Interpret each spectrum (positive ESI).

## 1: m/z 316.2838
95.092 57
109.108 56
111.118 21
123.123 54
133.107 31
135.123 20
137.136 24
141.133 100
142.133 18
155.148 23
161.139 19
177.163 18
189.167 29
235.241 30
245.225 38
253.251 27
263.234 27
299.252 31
Ion formula probably C18H38NO3+. Much of the strong signal is not assigned to this ion. Retention 6.7 min.

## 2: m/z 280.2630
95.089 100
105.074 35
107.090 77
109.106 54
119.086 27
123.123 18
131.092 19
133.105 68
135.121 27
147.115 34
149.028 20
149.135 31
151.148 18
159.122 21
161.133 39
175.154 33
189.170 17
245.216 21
The ion is C18H34NO+. Much of the strong signal is not assigned to this ion. Retention 6.8 min.

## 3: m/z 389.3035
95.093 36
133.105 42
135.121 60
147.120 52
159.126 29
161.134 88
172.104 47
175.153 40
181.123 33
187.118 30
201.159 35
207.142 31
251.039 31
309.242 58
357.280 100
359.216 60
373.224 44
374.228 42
Ion formula probably C25H41O3+. Much of the strong signal is not assigned to this ion. Retention 7.4 min.

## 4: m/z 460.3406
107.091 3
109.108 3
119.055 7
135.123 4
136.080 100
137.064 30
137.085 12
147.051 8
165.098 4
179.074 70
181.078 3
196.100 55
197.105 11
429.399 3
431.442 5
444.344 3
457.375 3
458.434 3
The ion is C28H46NO4+. This scan alone may not settle the call. Much of the strong signal is not assigned to this ion. Retention 7.4 min.

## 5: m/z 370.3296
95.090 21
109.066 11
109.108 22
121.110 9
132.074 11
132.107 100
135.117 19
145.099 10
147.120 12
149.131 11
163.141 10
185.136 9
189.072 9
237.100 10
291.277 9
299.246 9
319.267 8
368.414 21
The ion is C22H44NO3+. This scan alone may not settle the call. Much of the strong signal is not assigned to this ion. Retention 7.5 min.

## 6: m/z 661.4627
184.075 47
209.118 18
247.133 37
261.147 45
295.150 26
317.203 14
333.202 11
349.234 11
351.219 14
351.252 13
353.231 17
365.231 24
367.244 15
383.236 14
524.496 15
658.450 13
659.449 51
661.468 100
Candidate ion formulas, none certain: C34H65N2O10+, score 0.15. Retention 7.7 min.

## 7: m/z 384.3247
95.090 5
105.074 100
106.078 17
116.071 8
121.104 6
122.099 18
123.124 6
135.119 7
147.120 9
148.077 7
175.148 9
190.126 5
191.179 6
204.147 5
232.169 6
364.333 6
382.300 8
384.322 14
The ion is C26H42NO+. Much of the strong signal is not assigned to this ion. Retention 7.7 min.

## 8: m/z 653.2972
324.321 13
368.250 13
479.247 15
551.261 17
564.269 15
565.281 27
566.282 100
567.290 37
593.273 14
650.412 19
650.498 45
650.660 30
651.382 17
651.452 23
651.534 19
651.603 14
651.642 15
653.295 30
The ion is C37H41N4O7+. This scan alone may not settle the call. Retention 8.1 min.

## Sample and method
Source given for the study: animalia
Mass spectrometer: maXis
Preparation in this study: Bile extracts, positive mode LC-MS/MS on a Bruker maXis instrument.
Method: positive mode LC-MS/MS, maXis
Material: bile
Title: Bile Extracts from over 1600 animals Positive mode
Keywords: Bile Acids, Animals, Bile Salts
Repository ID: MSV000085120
